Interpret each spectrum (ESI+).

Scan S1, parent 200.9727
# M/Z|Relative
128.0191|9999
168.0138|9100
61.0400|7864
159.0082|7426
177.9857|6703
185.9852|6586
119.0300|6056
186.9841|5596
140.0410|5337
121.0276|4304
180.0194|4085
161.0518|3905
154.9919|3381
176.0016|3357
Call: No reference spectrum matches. No confident formula. tR 0.2 min.

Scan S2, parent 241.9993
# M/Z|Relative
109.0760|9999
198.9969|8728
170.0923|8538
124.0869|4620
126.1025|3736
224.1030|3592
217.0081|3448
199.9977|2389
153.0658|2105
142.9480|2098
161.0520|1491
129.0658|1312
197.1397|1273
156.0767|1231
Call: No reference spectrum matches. No confident formula. tR 0.2 min.

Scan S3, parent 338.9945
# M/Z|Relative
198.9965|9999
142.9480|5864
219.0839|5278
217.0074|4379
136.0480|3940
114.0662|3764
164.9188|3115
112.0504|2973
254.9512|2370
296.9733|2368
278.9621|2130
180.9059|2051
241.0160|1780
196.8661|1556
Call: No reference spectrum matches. No confident formula. Small ions: 114.0662 C4H8N3O+, 112.0504 C4H6N3O+. tR 0.3 min.

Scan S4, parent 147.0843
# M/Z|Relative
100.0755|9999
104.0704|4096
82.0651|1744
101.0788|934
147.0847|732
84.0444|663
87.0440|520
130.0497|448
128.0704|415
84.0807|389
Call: C6H12NO3+; most likely C6H11NO3 as [M+H]+. No structure assigned. The selected precursor is its M+1 isotope peak. Estimated probability 0.91. tR 0.3 min.

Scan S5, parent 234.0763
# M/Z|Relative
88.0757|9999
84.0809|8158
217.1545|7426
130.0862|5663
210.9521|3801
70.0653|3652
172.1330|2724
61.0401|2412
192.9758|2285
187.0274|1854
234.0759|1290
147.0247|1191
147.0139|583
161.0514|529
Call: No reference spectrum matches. No confident formula. Small ions: 70.0653 C4H8N+. Often a marker: 70.0653 (proline immonium); isomers are possible. tR 0.2 min.

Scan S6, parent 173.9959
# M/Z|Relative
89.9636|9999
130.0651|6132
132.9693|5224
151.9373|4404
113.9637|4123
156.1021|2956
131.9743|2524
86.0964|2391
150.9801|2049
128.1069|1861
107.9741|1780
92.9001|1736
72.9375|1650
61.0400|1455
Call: Probably not a sample metabolite as such: iron adduct ion, FeC3H8N3O2+. This scan alone may not settle the call. Estimated probability 0.95. tR 0.1 min.

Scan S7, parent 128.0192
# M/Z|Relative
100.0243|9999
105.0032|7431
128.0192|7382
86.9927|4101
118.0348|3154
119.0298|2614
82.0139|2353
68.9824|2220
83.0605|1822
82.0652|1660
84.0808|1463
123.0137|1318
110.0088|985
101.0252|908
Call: Probably not a sample metabolite as such: magnesium adduct ion, MgC3H6NO3+. Estimated probability 0.73. tR 0.2 min.

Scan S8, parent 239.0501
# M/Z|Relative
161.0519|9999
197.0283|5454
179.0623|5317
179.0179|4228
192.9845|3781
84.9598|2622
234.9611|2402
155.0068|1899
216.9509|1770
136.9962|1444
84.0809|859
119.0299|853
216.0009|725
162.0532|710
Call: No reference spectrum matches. No confident formula. tR 0.2 min.

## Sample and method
Organism: Homo sapiens
Instrument: Q Exactive
Study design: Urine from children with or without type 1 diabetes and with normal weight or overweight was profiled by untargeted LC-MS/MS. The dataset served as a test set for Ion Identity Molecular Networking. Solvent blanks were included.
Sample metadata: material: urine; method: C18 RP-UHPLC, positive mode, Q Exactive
Data set: IIN - Seed Urine Data
Tags: Urine, Diabetes, Human
Accession: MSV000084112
